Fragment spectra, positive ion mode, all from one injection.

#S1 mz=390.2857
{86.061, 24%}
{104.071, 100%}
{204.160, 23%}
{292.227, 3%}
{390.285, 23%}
Ion formula probably C20H40NO6+. A better scan would help confirm this. Elutes at 5.5 min.
Annotated peaks: m/z 86.061 C4H8NO+ | m/z 104.071 C4H10NO2+ | m/z 204.160 C10H22NO3+ loss of C10H18O3 | m/z 390.285 C20H40NO6+ precursor

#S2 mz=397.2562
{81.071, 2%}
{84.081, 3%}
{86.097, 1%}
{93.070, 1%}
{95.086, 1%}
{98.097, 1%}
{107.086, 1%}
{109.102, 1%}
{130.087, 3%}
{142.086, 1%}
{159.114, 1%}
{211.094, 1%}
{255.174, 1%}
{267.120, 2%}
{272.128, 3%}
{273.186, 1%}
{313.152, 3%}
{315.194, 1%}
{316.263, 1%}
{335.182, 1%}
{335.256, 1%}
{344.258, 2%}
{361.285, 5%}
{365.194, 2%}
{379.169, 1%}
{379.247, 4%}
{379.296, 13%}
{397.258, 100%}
Losses from the precursor: H2O to 379.247. By mass alone: 130.087 C6H12NO2+, 109.102 C8H13+, 107.086 C8H11+, 98.097 C6H12N+, 95.086 C7H11+, 93.070 C7H9+, 86.097 C5H12N+, 84.081 C5H10N+, 81.071 C6H9+. Often a marker: 84.081 (lysine or pipecolate immonium); isomers are possible. Elutes at 5.3 min.

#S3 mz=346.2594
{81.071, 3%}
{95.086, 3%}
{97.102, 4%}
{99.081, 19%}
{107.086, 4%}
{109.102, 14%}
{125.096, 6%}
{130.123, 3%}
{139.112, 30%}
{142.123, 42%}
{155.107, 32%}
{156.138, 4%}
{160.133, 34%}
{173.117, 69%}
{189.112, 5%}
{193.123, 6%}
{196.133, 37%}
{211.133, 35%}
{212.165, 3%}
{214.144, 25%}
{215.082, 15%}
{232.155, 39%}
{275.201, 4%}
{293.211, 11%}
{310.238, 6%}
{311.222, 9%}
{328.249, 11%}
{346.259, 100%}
Likely formula C18H35NO5 ([M+H]+, ion C18H36NO5+). Elutes at 5.4 min.
Annotated peaks: m/z 81.071 C6H9+ | m/z 95.086 C7H11+ | m/z 97.102 C7H13+ | m/z 99.081 C6H11O+ | m/z 107.086 C8H11+ | m/z 109.102 C8H13+ | m/z 125.096 C8H13O+ | m/z 130.123 C7H16NO+ | m/z 139.112 C9H15O+ | m/z 142.123 C8H16NO+ | m/z 155.107 C9H15O2+ loss of C9H21NO3 | m/z 156.138 C9H18NO+ loss of C9H18O4 | m/z 160.133 C8H18NO2+ loss of C10H18O3 | m/z 173.117 C9H17O3+ loss of C9H19NO2 | m/z 189.112 C9H17O4+ loss of C9H19NO | m/z 212.165 C12H22NO2+ loss of C6H14O3 | m/z 214.144 C11H20NO3+ loss of C7H16O2 | m/z 232.155 C11H22NO4+ loss of C7H14O | m/z 275.201 C18H27O2+ loss of H9NO3 | m/z 293.211 C18H29O3+ loss of 2 H2O + NH3 | m/z 310.238 C18H32NO3+ loss of 2 H2O | m/z 311.222 C18H31O4+ loss of H2O + NH3 | m/z 328.249 C18H34NO4+ loss of H2O | m/z 346.259 C18H36NO5+ precursor

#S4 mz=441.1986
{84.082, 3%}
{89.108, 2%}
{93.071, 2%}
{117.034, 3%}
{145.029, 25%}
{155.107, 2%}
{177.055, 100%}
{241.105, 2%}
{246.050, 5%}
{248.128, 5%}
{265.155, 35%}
Ranked ion formulas (unconfirmed): C19H29N4O8+ 0.16. Elutes at 5.2 min.

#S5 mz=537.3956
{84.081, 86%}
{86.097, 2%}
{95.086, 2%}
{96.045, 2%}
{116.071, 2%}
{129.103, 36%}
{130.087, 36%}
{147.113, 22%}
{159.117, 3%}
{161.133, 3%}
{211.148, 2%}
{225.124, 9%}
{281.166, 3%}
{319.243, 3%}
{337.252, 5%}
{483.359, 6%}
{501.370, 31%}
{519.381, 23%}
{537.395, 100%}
By mass alone: 147.113 C6H15N2O2+, 130.087 C6H12NO2+, 129.103 C6H13N2O+, 84.081 C5H10N+. Often a marker: 84.081 (lysine or pipecolate immonium); isomers are possible. Elutes at 5.3 min.

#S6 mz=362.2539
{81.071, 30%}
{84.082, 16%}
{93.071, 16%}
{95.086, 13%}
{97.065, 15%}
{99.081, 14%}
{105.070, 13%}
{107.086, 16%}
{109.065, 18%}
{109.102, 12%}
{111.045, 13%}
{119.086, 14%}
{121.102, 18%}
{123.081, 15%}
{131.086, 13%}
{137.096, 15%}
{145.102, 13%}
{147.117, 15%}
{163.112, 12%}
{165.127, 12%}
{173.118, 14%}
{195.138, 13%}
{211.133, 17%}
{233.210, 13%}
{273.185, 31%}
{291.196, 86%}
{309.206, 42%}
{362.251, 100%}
Ranked ion formulas (unconfirmed): C18H36NO6+ 0.81. If C18H36NO6+: assigned ions: 309.206 C18H29O4+, 291.196 C18H27O3+, 273.185 C18H25O2+, 195.138 C12H19O2+, 173.118 C9H17O3+, 165.127 C11H17O+, 163.112 C11H15O+, 147.117 C11H15+, 145.102 C11H13+, 137.096 C9H13O+, 131.086 C10H11+, 123.081 C8H11O+, 121.102 C9H13+, 119.086 C9H11+, 111.045 C6H7O2+, 109.102 C8H13+, 109.065 C7H9O+, 107.086 C8H11+, 105.070 C8H9+, 99.081 C6H11O+, 97.065 C6H9O+, 95.086 C7H11+, 93.071 C7H9+, 81.071 C6H9+. Elutes at 5.2 min.

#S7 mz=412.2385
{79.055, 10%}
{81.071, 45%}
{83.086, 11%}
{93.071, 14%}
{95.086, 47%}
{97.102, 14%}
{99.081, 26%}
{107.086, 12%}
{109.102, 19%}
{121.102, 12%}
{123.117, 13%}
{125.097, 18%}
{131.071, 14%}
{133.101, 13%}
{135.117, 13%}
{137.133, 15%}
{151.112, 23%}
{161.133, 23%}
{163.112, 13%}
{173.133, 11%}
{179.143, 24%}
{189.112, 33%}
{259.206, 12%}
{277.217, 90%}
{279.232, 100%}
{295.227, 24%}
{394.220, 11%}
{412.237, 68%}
Ion formula probably C18H38NO7S+. Elutes at 5.4 min.
Annotated peaks: m/z 79.055 C6H7+ | m/z 81.071 C6H9+ | m/z 83.086 C6H11+ | m/z 93.071 C7H9+ | m/z 95.086 C7H11+ | m/z 97.102 C7H13+ | m/z 99.081 C6H11O+ | m/z 107.086 C8H11+ | m/z 109.102 C8H13+ | m/z 121.102 C9H13+ | m/z 123.117 C9H15+ | m/z 125.097 C8H13O+ | m/z 131.071 C6H11O3+ | m/z 133.101 C10H13+ | m/z 135.117 C10H15+ | m/z 137.133 C10H17+ | m/z 151.112 C10H15O+ | m/z 161.133 C12H17+ | m/z 163.112 C11H15O+ | m/z 173.133 C13H17+ | m/z 179.143 C12H19O+ | m/z 189.112 C9H17O4+ | m/z 412.237 C18H38NO7S+ precursor

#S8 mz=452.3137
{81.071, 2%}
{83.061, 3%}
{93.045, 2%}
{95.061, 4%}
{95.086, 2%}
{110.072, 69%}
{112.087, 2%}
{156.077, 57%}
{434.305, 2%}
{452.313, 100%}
Ion formula probably C24H42N3O5+. A better scan would help confirm this. Elutes at 5.5 min.
Annotated peaks: m/z 83.061 C4H7N2+ | m/z 95.061 C5H7N2+ | m/z 110.072 C5H8N3+ | m/z 156.077 C6H10N3O2+ | m/z 452.313 C24H42N3O5+ precursor

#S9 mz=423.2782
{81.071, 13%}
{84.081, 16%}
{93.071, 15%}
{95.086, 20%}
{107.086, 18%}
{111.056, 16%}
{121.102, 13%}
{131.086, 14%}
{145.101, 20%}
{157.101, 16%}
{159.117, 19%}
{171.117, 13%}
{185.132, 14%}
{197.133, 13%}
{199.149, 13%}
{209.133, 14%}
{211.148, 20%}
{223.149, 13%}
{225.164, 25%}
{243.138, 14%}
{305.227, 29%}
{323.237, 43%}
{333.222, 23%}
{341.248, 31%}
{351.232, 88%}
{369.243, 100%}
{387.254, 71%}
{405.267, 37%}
By mass alone: 171.117 C13H15+, 159.117 C12H15+, 157.101 C12H13+, 145.101 C11H13+, 131.086 C10H11+, 121.102 C9H13+, 111.056 C5H7N2O+, 107.086 C8H11+, 95.086 C7H11+, 93.071 C7H9+, 84.081 C5H10N+, 81.071 C6H9+. Often a marker: 84.081 (lysine or pipecolate immonium); isomers are possible. Elutes at 5.5 min.

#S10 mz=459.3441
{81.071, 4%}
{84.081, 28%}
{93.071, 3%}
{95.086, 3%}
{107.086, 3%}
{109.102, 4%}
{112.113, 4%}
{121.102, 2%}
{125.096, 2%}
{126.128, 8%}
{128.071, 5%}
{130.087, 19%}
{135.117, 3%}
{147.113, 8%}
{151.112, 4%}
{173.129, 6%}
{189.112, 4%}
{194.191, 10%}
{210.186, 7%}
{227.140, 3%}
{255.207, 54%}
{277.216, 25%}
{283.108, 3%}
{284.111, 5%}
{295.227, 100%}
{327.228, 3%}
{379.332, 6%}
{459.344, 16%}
Likely formula C24H46N2O6 ([M+H]+, ion C24H47N2O6+). Elutes at 5.3 min.
Annotated peaks: m/z 84.081 C5H10N+ | m/z 112.113 C7H14N+ | m/z 126.128 C8H16N+ | m/z 128.071 C6H10NO2+ | m/z 130.087 C6H12NO2+ | m/z 147.113 C6H15N2O2+ | m/z 173.129 C8H17N2O2+ | m/z 194.191 C13H24N+ | m/z 210.186 C13H24NO+ | m/z 255.207 C14H27N2O2+ | m/z 295.227 C18H31O3+ loss of C6H16N2O3 | m/z 379.332 C23H43N2O2+ loss of CH4O4 | m/z 459.344 C24H47N2O6+ precursor

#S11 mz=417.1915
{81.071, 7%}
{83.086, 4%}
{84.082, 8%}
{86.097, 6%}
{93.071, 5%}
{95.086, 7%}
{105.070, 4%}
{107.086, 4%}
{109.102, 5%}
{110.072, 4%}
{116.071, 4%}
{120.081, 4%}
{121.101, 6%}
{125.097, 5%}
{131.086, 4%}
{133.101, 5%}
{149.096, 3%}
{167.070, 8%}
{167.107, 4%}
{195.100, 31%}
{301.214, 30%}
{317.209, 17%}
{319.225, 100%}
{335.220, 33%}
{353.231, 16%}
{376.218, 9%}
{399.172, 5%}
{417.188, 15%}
Likely formula C18H34O7S ([M+Na]+, ion C18H34NaO7S+). Elutes at 5.4 min.
Possible structures for C18H34O7S [M+Na]+ (probability): 5% 8-(3-octyloxiran-2-yl)-8-sulfooctaneperoxoic acid, CCCCCCCCC1OC1C(CCCCCCC(=O)OO)S(=O)(=O)O | 4% 8-[3-(1-sulfooctyl)oxiran-2-yl]octaneperoxoic acid, CCCCCCCC(C1OC1CCCCCCCC(=O)OO)S(=O)(=O)O | 3% 10-hydroxy-11-(3-pentyloxiran-2-yl)-9-sulfoundecanoic acid, CCCCCC1OC1CC(O)C(CCCCCCCC(=O)O)S(=O)(=O)O | 3% CCCCCC(O)C=CC(O)C(CCCCCCCC(=O)O)S(=O)(=O)O (in silico) | 85% something else
Annotated peaks: m/z 81.071 C6H9+ | m/z 83.086 C6H11+ | m/z 93.071 C7H9+ | m/z 95.086 C7H11+ | m/z 109.102 C8H13+ | m/z 121.101 C9H13+ | m/z 125.097 C8H13O+ | m/z 133.101 C10H13+ | m/z 167.070 C9H11O3+ | m/z 195.100 C9H16NaO3+ | m/z 319.225 C18H32NaO3+ loss of H2O4S | m/z 335.220 C18H32NaO4+ loss of H2O3S | m/z 353.231 C18H34NaO5+ loss of O2S

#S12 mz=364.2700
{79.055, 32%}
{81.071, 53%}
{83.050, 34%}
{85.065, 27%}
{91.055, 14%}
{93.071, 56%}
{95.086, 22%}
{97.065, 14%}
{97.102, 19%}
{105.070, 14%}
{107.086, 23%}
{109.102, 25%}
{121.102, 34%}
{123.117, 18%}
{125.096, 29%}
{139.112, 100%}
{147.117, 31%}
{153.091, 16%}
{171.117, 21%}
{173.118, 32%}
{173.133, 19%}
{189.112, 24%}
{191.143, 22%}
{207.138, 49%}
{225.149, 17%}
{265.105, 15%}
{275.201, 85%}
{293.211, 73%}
A weak lead: FA 18:1;O4, C18H34O6, [M+NH4]+. Elutes at 5.3 min.
Annotated peaks: m/z 79.055 C6H7+ | m/z 81.071 C6H9+ | m/z 83.050 C5H7O+ | m/z 85.065 C5H9O+ | m/z 91.055 C7H7+ | m/z 93.071 C7H9+ | m/z 95.086 C7H11+ | m/z 97.065 C6H9O+ | m/z 97.102 C7H13+ | m/z 105.070 C8H9+ | m/z 107.086 C8H11+ | m/z 109.102 C8H13+ | m/z 121.102 C9H13+ | m/z 123.117 C9H15+ | m/z 125.096 C8H13O+ | m/z 139.112 C9H15O+ | m/z 147.117 C11H15+ | m/z 153.091 C9H13O2+ | m/z 171.117 C13H15+ loss of C5H23NO6 | m/z 173.118 C9H17O3+ loss of C9H21NO3 | m/z 173.133 C13H17+ loss of C5H21NO6 | m/z 189.112 C9H17O4+ loss of C9H21NO2 | m/z 191.143 C13H19O+ loss of C5H19NO5 | m/z 275.201 C18H27O2+ loss of H11NO4 | m/z 293.211 C18H29O3+ loss of H9NO3

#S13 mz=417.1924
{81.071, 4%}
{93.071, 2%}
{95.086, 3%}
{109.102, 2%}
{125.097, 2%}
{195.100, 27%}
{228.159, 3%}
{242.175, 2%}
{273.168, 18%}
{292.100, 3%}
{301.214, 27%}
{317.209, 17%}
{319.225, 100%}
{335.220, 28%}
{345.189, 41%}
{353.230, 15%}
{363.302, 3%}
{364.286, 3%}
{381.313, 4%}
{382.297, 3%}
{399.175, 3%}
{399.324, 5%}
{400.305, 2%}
Likely formula C18H34O7S ([M+Na]+, ion C18H34NaO7S+). Elutes at 5.5 min.
Possible structures for C18H34O7S [M+Na]+ (probability): 5% 8-(3-octyloxiran-2-yl)-8-sulfooctaneperoxoic acid, CCCCCCCCC1OC1C(CCCCCCC(=O)OO)S(=O)(=O)O | 4% 8-[3-(1-sulfooctyl)oxiran-2-yl]octaneperoxoic acid, CCCCCCCC(C1OC1CCCCCCCC(=O)OO)S(=O)(=O)O | 3% 10-hydroxy-11-(3-pentyloxiran-2-yl)-9-sulfoundecanoic acid, CCCCCC1OC1CC(O)C(CCCCCCCC(=O)O)S(=O)(=O)O | 3% CCCCCC(O)C=CC(O)C(CCCCCCCC(=O)O)S(=O)(=O)O (in silico) | 85% something else
Annotated peaks: m/z 81.071 C6H9+ | m/z 195.100 C9H16NaO3+ | m/z 273.168 C12H26NaO5+ loss of C6H8O2S | m/z 319.225 C18H32NaO3+ loss of H2O4S | m/z 335.220 C18H32NaO4+ loss of H2O3S | m/z 345.189 C15H30NaO7+ loss of C3H4S | m/z 353.230 C18H34NaO5+ loss of O2S

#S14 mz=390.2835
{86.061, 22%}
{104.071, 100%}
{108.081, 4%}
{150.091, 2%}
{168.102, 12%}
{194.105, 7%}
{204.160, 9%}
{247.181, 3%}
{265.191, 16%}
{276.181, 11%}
By mass alone: 104.071 C4H10NO2+, 86.061 C4H8NO+. Ranked ion formulas (unconfirmed): C20H40NO6+ 0.20. Elutes at 5.5 min.

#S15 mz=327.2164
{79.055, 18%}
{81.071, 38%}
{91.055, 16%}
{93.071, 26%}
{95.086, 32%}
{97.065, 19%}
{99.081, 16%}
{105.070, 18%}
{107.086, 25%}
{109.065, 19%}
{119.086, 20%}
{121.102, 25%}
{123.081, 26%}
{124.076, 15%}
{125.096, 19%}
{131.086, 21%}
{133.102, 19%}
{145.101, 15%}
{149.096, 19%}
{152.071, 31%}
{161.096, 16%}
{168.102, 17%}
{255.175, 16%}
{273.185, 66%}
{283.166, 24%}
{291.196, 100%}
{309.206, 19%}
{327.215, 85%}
Losses from the precursor: H2O to 309.206, 2 H2O to 291.196, 3 H2O to 273.185. By mass alone: 133.102 C10H13+, 125.096 C8H13O+, 124.076 C7H10NO+, 123.081 C8H11O+, 121.102 C9H13+, 119.086 C9H11+, 109.065 C7H9O+, 107.086 C8H11+, 105.070 C8H9+, 99.081 C6H11O+, 97.065 C6H9O+, 95.086 C7H11+, 93.071 C7H9+, 91.055 C7H7+, 81.071 C6H9+, 79.055 C6H7+. Often a marker: 91.055 (benzyl or tropylium); isomers are possible. Elutes at 5.4 min.

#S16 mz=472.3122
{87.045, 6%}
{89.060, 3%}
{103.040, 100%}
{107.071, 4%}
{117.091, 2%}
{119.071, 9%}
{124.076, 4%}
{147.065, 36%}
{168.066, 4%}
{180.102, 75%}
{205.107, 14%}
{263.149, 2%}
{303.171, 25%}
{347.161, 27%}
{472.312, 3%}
Ion formula probably C21H46NO10+. Class: Carboxylic acids and derivatives. Elutes at 5.4 min.
Annotated peaks: m/z 87.045 C4H7O2+ | m/z 103.040 C4H7O3+ | m/z 107.071 C4H11O3+ | m/z 119.071 C5H11O3+ | m/z 147.065 C6H11O4+ | m/z 168.066 C8H10NO3+ | m/z 180.102 C10H14NO2+ | m/z 205.107 C9H17O5+ | m/z 472.312 C21H46NO10+ precursor

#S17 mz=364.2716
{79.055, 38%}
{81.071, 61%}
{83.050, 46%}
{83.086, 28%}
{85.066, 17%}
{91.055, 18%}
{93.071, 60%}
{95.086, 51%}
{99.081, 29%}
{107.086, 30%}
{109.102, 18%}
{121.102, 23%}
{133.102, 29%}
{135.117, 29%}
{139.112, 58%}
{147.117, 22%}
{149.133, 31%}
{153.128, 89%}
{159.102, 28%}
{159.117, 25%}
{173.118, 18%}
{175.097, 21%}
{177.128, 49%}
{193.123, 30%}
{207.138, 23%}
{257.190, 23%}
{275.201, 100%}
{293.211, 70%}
A weak lead: FA 18:1;O4, C18H34O6, [M+NH4]+. Elutes at 5.5 min.
Annotated peaks: m/z 79.055 C6H7+ | m/z 81.071 C6H9+ | m/z 83.050 C5H7O+ | m/z 83.086 C6H11+ | m/z 85.066 C5H9O+ | m/z 91.055 C7H7+ | m/z 93.071 C7H9+ | m/z 95.086 C7H11+ | m/z 99.081 C6H11O+ | m/z 107.086 C8H11+ | m/z 109.102 C8H13+ | m/z 121.102 C9H13+ | m/z 133.102 C10H13+ | m/z 135.117 C10H15+ | m/z 139.112 C9H15O+ | m/z 147.117 C11H15+ | m/z 149.133 C11H17+ | m/z 153.128 C10H17O+ | m/z 159.102 C8H15O3+ | m/z 159.117 C12H15+ | m/z 173.118 C9H17O3+ loss of C9H21NO3 | m/z 175.097 C8H15O4+ loss of C10H23NO2 | m/z 177.128 C12H17O+ loss of C6H21NO5 | m/z 193.123 C12H17O2+ loss of C6H21NO4 | m/z 275.201 C18H27O2+ loss of H11NO4 | m/z 293.211 C18H29O3+ loss of H9NO3

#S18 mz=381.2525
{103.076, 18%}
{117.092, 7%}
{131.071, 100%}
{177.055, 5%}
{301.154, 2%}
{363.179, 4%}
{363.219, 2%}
By mass alone: 131.071 C6H11O3+, 117.092 C6H13O2+, 103.076 C5H11O2+. Elutes at 5.5 min.

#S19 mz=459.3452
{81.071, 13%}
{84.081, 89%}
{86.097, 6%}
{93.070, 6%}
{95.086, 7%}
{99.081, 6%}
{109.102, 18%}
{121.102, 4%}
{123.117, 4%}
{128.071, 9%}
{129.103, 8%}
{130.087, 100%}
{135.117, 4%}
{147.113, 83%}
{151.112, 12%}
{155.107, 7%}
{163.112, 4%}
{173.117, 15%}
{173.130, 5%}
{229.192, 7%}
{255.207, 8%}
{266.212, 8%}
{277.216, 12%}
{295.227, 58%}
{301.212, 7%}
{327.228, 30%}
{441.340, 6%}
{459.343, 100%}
Likely formula C24H46N2O6 ([M+H]+, ion C24H47N2O6+). Class: Carboxylic acids and derivatives. Elutes at 5.2 min.
Annotated peaks: m/z 81.071 C6H9+ | m/z 84.081 C5H10N+ | m/z 86.097 C5H12N+ | m/z 93.070 C7H9+ | m/z 95.086 C7H11+ | m/z 99.081 C6H11O+ | m/z 109.102 C8H13+ | m/z 123.117 C9H15+ | m/z 128.071 C6H10NO2+ | m/z 129.103 C6H13N2O+ | m/z 130.087 C6H12NO2+ | m/z 135.117 C10H15+ | m/z 147.113 C6H15N2O2+ | m/z 151.112 C10H15O+ | m/z 155.107 C9H15O2+ | m/z 173.117 C9H17O3+ | m/z 229.192 C12H25N2O2+ | m/z 255.207 C14H27N2O2+ | m/z 266.212 C16H28NO2+ loss of C8H19NO4 | m/z 295.227 C18H31O3+ loss of C6H16N2O3 | m/z 301.212 C15H29N2O4+ loss of C9H18O2 | m/z 327.228 C17H31N2O4+ loss of C7H16O2 | m/z 459.343 C24H47N2O6+ precursor

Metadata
Organism or sample type: Mus musculus
MS platform: Q Exactive
Preparation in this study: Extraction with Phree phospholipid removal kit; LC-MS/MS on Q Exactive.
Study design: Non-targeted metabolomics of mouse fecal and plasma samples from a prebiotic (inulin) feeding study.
Material: feces
Treatment: inulin prebiotic
Extract: Phree phospholipid removal kit
Study: Plasma and Fecal Samples
